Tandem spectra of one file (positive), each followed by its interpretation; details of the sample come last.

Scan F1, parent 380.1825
strong (>30%): 120.0808 [C8H10N+] 142.0867 [C7H12NO2+] 187.1080 [C8H15N2O3+]
medium (5-30%): 72.0817 [C4H10N+] 127.0867 [C6H11N2O+] 166.0866 [C9H12NO2+] 169.0973 [C8H13N2O2+] 188.1111
weak (<5%): 88.0397 [C3H6NO2+] 121.0836 128.0705 140.0715 143.0896 152.0713 167.0878 170.0816 215.1028
Assignment: [M+H]+ of C18H25N3O6; a weak lead is Asp-Val-Phe, CC(C)C(NC(=O)C(N)CC(=O)O)C(=O)NC(Cc1ccccc1)C(=O)O or something close to it. Likely class: Polypeptides. Confidence 0.70. Retention time: 188 s.
Ranked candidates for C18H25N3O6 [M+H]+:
0.70 Asp-Val-Phe, CC(C)C(NC(=O)C(N)CC(=O)O)C(=O)NC(Cc1ccccc1)C(=O)O
0.30 other

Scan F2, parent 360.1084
strong (>30%): 163.0388 [C9H7O3+]
medium (5-30%): 70.0657 [C4H8N+] 86.0965 120.0803 [C8H10N+] 135.0433 [C8H7O2+] 145.0284 [C9H5O2+] 164.0423 166.0874 [C9H12NO2+] 201.1245 263.1396
weak (<5%): 117.0322 123.0449 141.1023 152.0697 156.1022 169.1333 183.1132 212.0929
Assignment: Ion C18H18NO7+, likely [M+H]+ of C18H17NO7; structure open. This scan alone may not settle the call. Confidence 0.92. Retention time: 193 s.
Ranked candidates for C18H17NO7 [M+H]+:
0.30 Clovamide, O=C(C=Cc1ccc(O)c(O)c1)NC(Cc1ccc(O)c(O)c1)C(=O)O
0.70 other

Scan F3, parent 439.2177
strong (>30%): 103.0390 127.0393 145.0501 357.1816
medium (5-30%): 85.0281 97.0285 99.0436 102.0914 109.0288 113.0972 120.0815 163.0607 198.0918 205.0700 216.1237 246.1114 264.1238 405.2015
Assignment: Small ions: 127.0393 C6H7O3+, 120.0815 C8H10N+, 109.0288 C6H5O2+, 103.0390 C4H7O3+, 102.0914 C5H12NO+, 97.0285 C5H5O2+, 85.0281 C4H5O2+. Commonly read as 120.0815 (phenylalanine immonium), though other structures fit. No formula scored well. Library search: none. Retention time: 197 s.

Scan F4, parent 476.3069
strong (>30%): 86.0968 120.0810 198.0913 [C13H12NO+] 216.1227 [C10H18NO4+] 260.1140 [C11H18NO6+] 264.1246 313.0705 391.1649
medium (5-30%): 123.1177 [C9H15+] 133.0865 [C6H13O3+] 159.0658 [C7H11O4+] 165.0560 193.0498 [C10H9O4+] 230.1178 [C14H16NO2+] 246.1130 [C14H16NO3+] 392.1723 439.1827 474.2309
Assignment: Best ion formula, uncertain: C20H46NO11+. This scan alone may not settle the call. Confidence 0.80. Retention time: 198 s.

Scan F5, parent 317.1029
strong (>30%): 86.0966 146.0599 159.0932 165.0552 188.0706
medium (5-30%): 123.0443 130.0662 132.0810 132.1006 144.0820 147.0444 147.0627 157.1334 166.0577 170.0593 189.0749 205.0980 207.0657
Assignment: Small ions: 157.1334 C8H17N2O+, 132.0810 C9H10N+, 123.0443 C7H7O2+, 86.0966 C5H12N+. Commonly read as 86.0966 (leucine or isoleucine immonium), though other structures fit. No formula scored well. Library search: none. Retention time: 199 s.

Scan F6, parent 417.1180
strong (>30%): 123.0436 [C7H7O2+] 127.0387 [C6H7O3+] 139.0388 [C7H7O3+] 151.0392 [C8H7O3+] 163.0393 [C9H7O3+] 265.0709 [C13H13O6+] 285.0756 [C16H13O5+]
medium (5-30%): 115.0393 [C5H7O3+] 128.0428 140.0407 152.0436 164.0417 165.0544 [C9H9O3+] 191.0341 [C10H7O4+] 266.0750 286.0782 303.0877 [C16H15O6+]
weak (<5%): 247.0596 [C13H11O5+]
Assignment: Best ion formula, uncertain: C21H21O9+. Confidence 0.66. Retention time: 203 s.

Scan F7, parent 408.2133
strong (>30%): 86.0965 [C5H12N+] 120.0807 [C8H10N+] 166.0863 [C9H12NO2+] 215.1398 [C10H19N2O3+] 231.1130 [C13H15N2O2+] 277.1191 [C14H17N2O4+]
medium (5-30%): 84.0445 [C4H6NO+] 102.0544 [C4H8NO2+] 121.0837 167.0889 186.0920 [C12H12NO+] 216.1441 232.1168 243.1341 [C11H19N2O4+] 278.1203
weak (<5%): 87.0991 170.1166 197.1273
Assignment: [M+H]+ of C20H29N3O6; a weak lead is Ile-Glu-Phe, CCC(C)C(N)C(=O)NC(CCC(=O)O)C(=O)NC(Cc1ccccc1)C(=O)O or something close to it. Confidence 0.52. Retention time: 205 s.
Ranked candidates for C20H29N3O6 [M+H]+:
0.34 Ile-Glu-Phe, CCC(C)C(N)C(=O)NC(CCC(=O)O)C(=O)NC(Cc1ccccc1)C(=O)O
0.09 Leu-Glu-Phe, CC(C)CC(N)C(=O)NC(CCC(=O)O)C(=O)NC(Cc1ccccc1)C(=O)O
0.04 Glu-Ile-Phe, CCC(C)C(NC(=O)C(N)CCC(=O)O)C(=O)NC(Cc1ccccc1)C(=O)O
0.53 other

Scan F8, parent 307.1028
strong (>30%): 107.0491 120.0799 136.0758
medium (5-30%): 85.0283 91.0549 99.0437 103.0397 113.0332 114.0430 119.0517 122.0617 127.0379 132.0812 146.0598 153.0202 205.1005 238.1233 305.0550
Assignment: Small ions: 136.0758 C8H10NO+, 107.0491 C7H7O+, 91.0549 C7H7+, 85.0283 C4H5O2+. Commonly read as 136.0758 (tyrosine immonium), though other structures fit. No formula scored well. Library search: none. Retention time: 210 s.

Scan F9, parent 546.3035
strong (>30%): 546.3066 [C26H40N7O6+ (precursor)]
medium (5-30%): 86.0966 [C5H12N+] 120.0806 [C8H10N+] 136.0763 [C8H10NO+] 159.0945 163.0411 165.0538 188.0896 218.1031 240.1453 251.1137 [C11H15N4O3+] 268.1405 [C11H18N5O3+] 269.1343 279.1700 [C15H23N2O3+] 286.1514 [C11H20N5O4+] 317.1709 [C14H25N2O6+] 399.2355 [C17H31N6O5+] 433.2188 [C20H29N6O5+]
Assignment: Ion C26H40N7O6+, likely [M+H]+ of C26H39N7O6; structure open. Likely class: Polypeptides. This scan alone may not settle the call. Confidence 0.90. Retention time: 213 s.
Ranked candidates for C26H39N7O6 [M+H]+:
0.07 CC(C)CC(NC(=O)C(CCCNC(=N)N)NC(=O)C1CCC(=O)N1)C(=O)NC(Cc1ccccc1)C(=O)O (in silico)
0.07 CCC(C)C(NC(=O)C(CCCNC(=N)N)NC(=O)C1CCC(=O)N1)C(=O)NC(Cc1ccccc1)C(=O)O (in silico)
0.86 other

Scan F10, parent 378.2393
strong (>30%): 99.0438 [C5H7O2+] 103.0390 [C4H7O3+] 127.0389 [C6H7O3+]
medium (5-30%): 72.0818 [C4H10N+] 81.0338 [C5H5O+] 85.0284 [C4H5O2+] 86.0963 [C5H12N+] 97.0292 [C5H5O2+] 109.0285 [C6H5O2+] 120.0800 [C8H10N+] 128.0426 145.0493 [C6H9O4+] 185.1646 [C10H21N2O+] 187.0605 216.1231 [C10H18NO4+] 228.0662 333.1325
weak (<5%): 104.0427
Assignment: Best ion formula, uncertain: C20H32N3O4+. Confidence 0.61. Retention time: 214 s.

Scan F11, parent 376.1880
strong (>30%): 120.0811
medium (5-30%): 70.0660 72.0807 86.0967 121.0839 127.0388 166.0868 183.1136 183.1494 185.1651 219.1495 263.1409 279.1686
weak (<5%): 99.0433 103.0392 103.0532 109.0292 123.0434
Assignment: Small ions: 166.0868 C9H12NO2+, 127.0388 C6H7O3+, 120.0811 C8H10N+, 86.0967 C5H12N+, 72.0807 C4H10N+. Commonly read as 120.0811 (phenylalanine immonium), 86.0967 (leucine or isoleucine immonium), though other structures fit. No formula scored well. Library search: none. Retention time: 218 s.

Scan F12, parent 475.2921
strong (>30%): 86.0964 [C5H12N+] 120.0814 [C8H10N+] 229.1549 [C11H21N2O3+] 233.1663 261.1602 [C15H21N2O2+] 263.1393 [C14H19N2O3+]
medium (5-30%): 70.0659 [C4H8N+] 116.0687 127.0378 [C4H5N3O2+•] 155.0835 165.0554 [C9H9O3+] 183.1506 211.1436 [C11H19N2O2+] 215.1399 [C10H19N2O3+] 219.1506 230.1406 [C14H18N2O+•] 230.1571 360.1935
Assignment: Ion C25H39N4O5+, likely [M+H]+ of C25H38N4O5; structure open. Confidence 0.75. Retention time: 221 s.

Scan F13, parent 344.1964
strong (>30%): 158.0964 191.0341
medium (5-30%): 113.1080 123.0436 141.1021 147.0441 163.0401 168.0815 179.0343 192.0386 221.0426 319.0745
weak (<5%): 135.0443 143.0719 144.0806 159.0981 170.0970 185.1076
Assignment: Small ions: 168.0815 C12H10N+, 158.0964 C11H12N+, 141.1021 C7H13N2O+, 113.1080 C6H13N2+. No formula scored well. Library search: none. Retention time: 225 s.

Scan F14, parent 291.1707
strong (>30%): 120.0810 [C8H10N+] 144.1021 [C7H14NO2+]
medium (5-30%): 98.0956 [C6H12N+] 132.0813 [C9H10N+] 145.1048 146.0960 [C10H12N+] 178.0870 [C10H12NO2+] 192.1017 [C11H14NO2+] 246.1123 [C14H16NO3+]
weak (<5%): 88.0381 91.0541 [C7H7+] 103.0538 [C8H7+] 119.0725 121.0845 142.0509 159.0826 247.1158 291.1696 [C16H23N2O3+ (precursor)]
Assignment: Ion C16H23N2O3+, likely [M+H]+ of C16H22N2O3; structure open. Confidence 0.86. Retention time: 234 s.

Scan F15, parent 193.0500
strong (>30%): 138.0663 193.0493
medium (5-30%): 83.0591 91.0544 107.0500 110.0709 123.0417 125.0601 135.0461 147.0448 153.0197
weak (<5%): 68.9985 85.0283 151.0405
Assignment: Best ion formula, uncertain: C10H9O4+. The call may need more than this one scan. Retention time: 234 s.

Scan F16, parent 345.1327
strong (>30%): 123.0433 [C7H7O2+] 151.0392 [C8H7O3+] 193.0860 [C11H13O3+]
medium (5-30%): 147.0439 [C9H7O2+] 161.0603 [C10H9O2+] 165.0545 [C9H9O3+] 169.0497 [C8H9O4+] 179.0717 194.0878 207.0683 223.0989 345.1287
weak (<5%): 105.0338 119.0494 [C8H7O+] 132.0786 163.1232 181.0502 191.0345 [C10H7O4+]
Assignment: Ion C19H21O6+, likely [M+H]+ of C19H20O6; structure open. Confidence 0.81. Retention time: 237 s.

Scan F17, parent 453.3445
strong (>30%): 191.0344 [C10H7O4+] 227.1737 301.0722
medium (5-30%): 86.0972 [C5H12N+] 110.0722 [C5H8N3+] 120.0802 [C8H10N+] 123.0432 137.0235 [C7H5O3+] 147.0472 163.0392 [C9H7O3+] 165.0535 [C7H7N3O2+•] 192.0378 199.1798 [C11H23N2O+] 207.0665 257.1382 [C11H19N3O4+•] 259.0598 313.0695 411.1065
Assignment: Ion C24H45N4O4+, likely [2M+H]+ of C12H22N2O2; structure open. This ion alone may not settle the call. Confidence 0.87. Retention time: 237 s.

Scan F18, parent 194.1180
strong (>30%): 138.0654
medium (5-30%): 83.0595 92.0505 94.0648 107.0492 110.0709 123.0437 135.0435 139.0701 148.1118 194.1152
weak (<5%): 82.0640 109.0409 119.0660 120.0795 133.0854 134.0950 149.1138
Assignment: Composition C11H16NO2+; not identified further. Possibly formed in the source. Some main peaks are unassigned, so the spectrum may be mixed. Retention time: 240 s.

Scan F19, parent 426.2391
strong (>30%): 120.0809 [C8H10N+]
medium (5-30%): 86.0959 [C5H12N+] 121.0847 166.0882 233.1650 [C14H21N2O+] 267.1480 273.0407
weak (<5%): 103.0521 123.0450 123.1180 144.0785 147.0425 175.1232 180.1034 202.1035 234.1682 424.2337 426.2427 [C24H32N3O4+ (precursor)]
Assignment: [M+H]+ of C24H31N3O4; a weak lead is Leu-Phe-Phe, CC(C)CC(N)C(=O)NC(Cc1ccccc1)C(=O)NC(Cc1ccccc1)C(=O)O or something close to it. Confidence 0.52. Retention time: 240 s.
Ranked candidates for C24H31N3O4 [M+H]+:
0.25 Phe-Leu-Phe, CC(C)CC(NC(=O)C(N)Cc1ccccc1)C(=O)NC(Cc1ccccc1)C(=O)O
0.14 Leu-Phe-Phe, CC(C)CC(N)C(=O)NC(Cc1ccccc1)C(=O)NC(Cc1ccccc1)C(=O)O
0.04 Phe-Phe-Leu, CC(C)CC(NC(=O)C(Cc1ccccc1)NC(=O)C(N)Cc1ccccc1)C(=O)O
0.03 Phe-Ile-Phe, CCC(C)C(NC(=O)C(N)Cc1ccccc1)C(=O)NC(Cc1ccccc1)C(=O)O
0.54 other

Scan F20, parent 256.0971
strong (>30%): 165.0695 [C13H9+] 182.0969 [C13H12N+] 210.0916 [C14H12NO+]
medium (5-30%): 115.0540 [C9H7+] 166.0747 167.0729 [C12H9N+•] 168.0797 180.0806 [C13H10N+] 181.0865 183.1005 228.1020 [C14H14NO2+]
weak (<5%): 114.0908 117.0689 141.0700 [C11H9+] 155.0861 156.1404 199.0859 227.1762
Assignment: [M+H]+ of C15H13NO3; best candidate, uncertain: O=Cc1ccc2n1C(Cc1ccccc1)C(=O)OC2. Confidence 0.62. Retention time: 246 s.
Ranked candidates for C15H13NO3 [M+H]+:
0.62 O=Cc1ccc2n1C(Cc1ccccc1)C(=O)OC2
0.04 O=C(O)Cc1cc2c([nH]1)C(=O)c1ccccc1CC2
0.34 other

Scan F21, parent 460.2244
strong (>30%): 120.0810 [C8H10N+]
medium (5-30%): 121.0835 147.0452 156.1397 159.0921 [C10H11N2+] 166.0852 188.0687 267.1492 [C17H19N2O+]
weak (<5%): 86.0967 103.0534 130.0640 144.0806 264.0832 268.1538 312.0894 313.1565 315.1015 442.1569
Assignment: [M+H]+ of C27H29N3O4; a weak lead is NC(Cc1ccccc1)C(=O)NC(Cc1ccccc1)C(=O)NC(Cc1ccccc1)C(=O)O or something close to it. Confidence 0.66. Retention time: 250 s.
Ranked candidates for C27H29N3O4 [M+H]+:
0.66 NC(Cc1ccccc1)C(=O)NC(Cc1ccccc1)C(=O)NC(Cc1ccccc1)C(=O)O
0.34 other

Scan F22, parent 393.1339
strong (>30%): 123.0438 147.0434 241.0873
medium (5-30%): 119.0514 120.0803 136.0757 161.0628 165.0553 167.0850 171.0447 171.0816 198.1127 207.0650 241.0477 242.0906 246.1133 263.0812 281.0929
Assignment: Small ions: 136.0757 C8H10NO+, 123.0438 C7H7O2+, 120.0803 C8H10N+. No formula scored well. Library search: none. Retention time: 255 s.

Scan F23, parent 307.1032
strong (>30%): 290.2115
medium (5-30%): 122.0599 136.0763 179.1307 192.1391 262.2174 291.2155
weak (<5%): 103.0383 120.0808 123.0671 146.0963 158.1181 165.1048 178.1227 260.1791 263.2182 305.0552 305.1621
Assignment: Small ions: 136.0763 C8H10NO+, 122.0599 C7H8NO+. No formula scored well. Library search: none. Retention time: 258 s.

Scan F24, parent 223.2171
strong (>30%): 153.1390 [C9H17N2+] 223.2176 [C14H27N2+ (precursor)]
medium (5-30%): 109.0771 110.0829 124.0992 135.0945 154.1426 165.1371 221.2021
weak (<5%): 97.0742 111.0903 123.0911 [C7H11N2+] 137.1066 151.1228 167.1533 191.1579
Assignment: Best ion formula, uncertain: C14H27N2+. The call may need more than this one scan. Confidence 0.82. Retention time: 271 s.

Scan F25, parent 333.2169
strong (>30%): 188.1439 [C13H18N+] 234.1494 [C14H20NO2+]
medium (5-30%): 105.0706 [C8H9+] 107.0493 [C7H7O+] 120.0809 [C8H10N+] 123.0424 132.0810 [C9H10N+] 135.0701 140.1425 [C9H18N+] 144.0807 [C10H10N+] 146.0983 149.0604 [C9H9O2+] 172.1109 174.1239 206.1197 220.1361 235.1520 331.0822
Assignment: Ion C19H29N2O3+, likely [M+H]+ of C19H28N2O3; structure open. Likely class: Carboxylic acids and derivatives. Confidence 0.77. Retention time: 277 s.
Ranked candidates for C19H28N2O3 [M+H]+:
0.15 CC(C)CC(NC(Cc1ccccc1)C(=O)O)C(=O)N1CCCC1 (in silico)
0.03 CC(C)CC(NC(Cc1ccccc1)C(=O)N1CCCC1)C(=O)O (in silico)
0.82 other

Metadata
Source given for the study: food metagenome
Instrument: maXis
Preparation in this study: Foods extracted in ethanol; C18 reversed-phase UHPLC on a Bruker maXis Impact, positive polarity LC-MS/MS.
This injection: material: food; method: C18 RP-UHPLC, positive mode, maXis Impact; extract: ethanol; dose: 1x dilution
Dataset: FOOD Project - Plate 1
